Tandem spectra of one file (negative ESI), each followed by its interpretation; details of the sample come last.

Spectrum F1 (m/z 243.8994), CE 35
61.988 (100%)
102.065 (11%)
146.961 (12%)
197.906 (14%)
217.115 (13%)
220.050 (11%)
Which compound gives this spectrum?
Reads as inorganic or metal-containing ion. A better scan would help confirm this. (p = 0.78). RT = 3.7 min

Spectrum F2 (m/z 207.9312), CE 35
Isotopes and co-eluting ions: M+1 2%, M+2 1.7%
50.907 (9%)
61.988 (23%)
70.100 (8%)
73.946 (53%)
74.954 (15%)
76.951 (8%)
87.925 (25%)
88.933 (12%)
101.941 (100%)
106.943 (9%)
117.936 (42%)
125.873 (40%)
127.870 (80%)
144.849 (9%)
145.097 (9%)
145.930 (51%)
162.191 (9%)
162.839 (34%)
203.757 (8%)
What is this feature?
Reads as inorganic or metal-containing ion. (p = 0.80). RT = 3.7 min

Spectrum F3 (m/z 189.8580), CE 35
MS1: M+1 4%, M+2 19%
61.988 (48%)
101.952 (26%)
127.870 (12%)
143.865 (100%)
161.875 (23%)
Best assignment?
Reads as inorganic or metal-containing ion. A better scan would help confirm this. (p = 0.78). RT = 3.7 min

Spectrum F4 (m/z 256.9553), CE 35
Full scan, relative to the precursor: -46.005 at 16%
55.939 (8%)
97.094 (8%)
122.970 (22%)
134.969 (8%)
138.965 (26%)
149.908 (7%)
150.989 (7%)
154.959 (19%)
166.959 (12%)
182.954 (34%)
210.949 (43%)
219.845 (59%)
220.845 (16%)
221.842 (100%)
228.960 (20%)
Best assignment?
Reads as inorganic or metal-containing ion. (p = 0.80). RT = 3.7 min

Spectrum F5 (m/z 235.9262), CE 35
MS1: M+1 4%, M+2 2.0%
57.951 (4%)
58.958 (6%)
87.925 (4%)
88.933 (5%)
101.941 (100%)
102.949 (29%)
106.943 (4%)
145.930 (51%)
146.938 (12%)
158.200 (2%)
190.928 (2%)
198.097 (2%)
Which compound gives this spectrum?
Reads as inorganic or metal-containing ion. (p = 0.80). RT = 3.7 min

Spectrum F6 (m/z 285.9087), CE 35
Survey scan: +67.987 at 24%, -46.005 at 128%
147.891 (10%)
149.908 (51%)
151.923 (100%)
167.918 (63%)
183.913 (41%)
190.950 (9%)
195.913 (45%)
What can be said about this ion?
Reads as inorganic or metal-containing ion. (p = 0.80). RT = 3.7 min

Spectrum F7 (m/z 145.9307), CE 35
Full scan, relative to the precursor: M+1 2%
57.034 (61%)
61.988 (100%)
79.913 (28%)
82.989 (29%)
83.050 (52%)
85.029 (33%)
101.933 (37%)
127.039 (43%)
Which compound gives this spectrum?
Reads as inorganic or metal-containing ion. A better scan would help confirm this. (p = 0.76). RT = 3.7 min

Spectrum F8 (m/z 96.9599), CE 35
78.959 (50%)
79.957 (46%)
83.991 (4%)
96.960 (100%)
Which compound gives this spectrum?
Reads as inorganic or metal-containing ion. A better scan would help confirm this. (p = 0.78). RT = 3.6 min

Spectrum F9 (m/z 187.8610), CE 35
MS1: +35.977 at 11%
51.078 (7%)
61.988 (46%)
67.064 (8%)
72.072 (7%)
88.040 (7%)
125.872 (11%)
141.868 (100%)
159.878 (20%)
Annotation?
Reads as inorganic or metal-containing ion. A better scan would help confirm this. (p = 0.78). RT = 3.6 min

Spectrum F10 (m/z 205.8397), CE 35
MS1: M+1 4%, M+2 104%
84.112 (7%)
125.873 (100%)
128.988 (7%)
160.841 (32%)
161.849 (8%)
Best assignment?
Reads as inorganic or metal-containing ion. A better scan would help confirm this. (p = 0.78). RT = 3.7 min

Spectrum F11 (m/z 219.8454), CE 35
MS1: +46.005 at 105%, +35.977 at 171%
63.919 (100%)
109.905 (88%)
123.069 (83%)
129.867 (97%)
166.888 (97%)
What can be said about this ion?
Reads as inorganic or metal-containing ion. (p = 0.65). RT = 3.7 min

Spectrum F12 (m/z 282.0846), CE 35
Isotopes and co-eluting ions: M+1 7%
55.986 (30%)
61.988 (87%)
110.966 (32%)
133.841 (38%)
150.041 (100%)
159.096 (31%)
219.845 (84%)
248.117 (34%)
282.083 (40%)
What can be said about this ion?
Composition C10H12N5O5-; not identified further. A better scan would help confirm this. Some main peaks are unassigned, so the spectrum may be mixed. RT = 3.7 min

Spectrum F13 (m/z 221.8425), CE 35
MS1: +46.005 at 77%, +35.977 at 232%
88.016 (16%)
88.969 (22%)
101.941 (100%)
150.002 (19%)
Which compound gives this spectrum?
Reads as inorganic or metal-containing ion. (p = 0.65). RT = 3.7 min

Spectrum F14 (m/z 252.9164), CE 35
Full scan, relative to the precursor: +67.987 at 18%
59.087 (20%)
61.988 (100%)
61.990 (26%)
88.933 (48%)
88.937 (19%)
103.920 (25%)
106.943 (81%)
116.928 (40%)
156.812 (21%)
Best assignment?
Reads as inorganic or metal-containing ion. (p = 0.80). RT = 3.6 min

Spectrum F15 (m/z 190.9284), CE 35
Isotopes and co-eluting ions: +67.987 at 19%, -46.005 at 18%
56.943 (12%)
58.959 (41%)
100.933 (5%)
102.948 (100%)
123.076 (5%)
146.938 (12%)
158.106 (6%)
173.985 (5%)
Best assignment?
Reads as inorganic or metal-containing ion. (p = 0.80). RT = 3.7 min

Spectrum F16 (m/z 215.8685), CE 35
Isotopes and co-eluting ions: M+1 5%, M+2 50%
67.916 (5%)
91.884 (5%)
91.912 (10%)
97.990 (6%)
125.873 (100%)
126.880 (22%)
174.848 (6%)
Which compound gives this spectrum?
Reads as inorganic or metal-containing ion. (p = 0.80). RT = 3.7 min

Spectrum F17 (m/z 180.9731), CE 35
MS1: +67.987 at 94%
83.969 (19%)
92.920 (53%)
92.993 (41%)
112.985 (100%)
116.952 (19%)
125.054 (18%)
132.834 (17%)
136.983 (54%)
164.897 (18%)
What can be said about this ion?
Reads as inorganic or metal-containing ion. (p = 0.80). RT = 3.7 min

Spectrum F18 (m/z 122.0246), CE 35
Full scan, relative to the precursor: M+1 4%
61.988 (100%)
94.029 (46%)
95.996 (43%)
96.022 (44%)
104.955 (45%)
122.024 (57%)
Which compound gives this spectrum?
Tentative composition C6H4NO2-. A better scan would help confirm this. Some main peaks are unassigned, so the spectrum may be mixed. RT = 3.7 min

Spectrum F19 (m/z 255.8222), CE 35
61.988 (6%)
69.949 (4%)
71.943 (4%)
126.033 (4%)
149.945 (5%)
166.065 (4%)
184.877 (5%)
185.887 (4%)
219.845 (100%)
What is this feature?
Reads as inorganic or metal-containing ion. A better scan would help confirm this. (p = 0.78). RT = 3.6 min

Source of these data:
Organism or sample type: Vibrio cholerae
Mass spectrometer: Thermo Fusion Orbitrap
Strain: N16961 background
Material: bacterial cells
Method: rp neg
Sample metadata: sample source: Bacterial origin; factor: mutanat
Data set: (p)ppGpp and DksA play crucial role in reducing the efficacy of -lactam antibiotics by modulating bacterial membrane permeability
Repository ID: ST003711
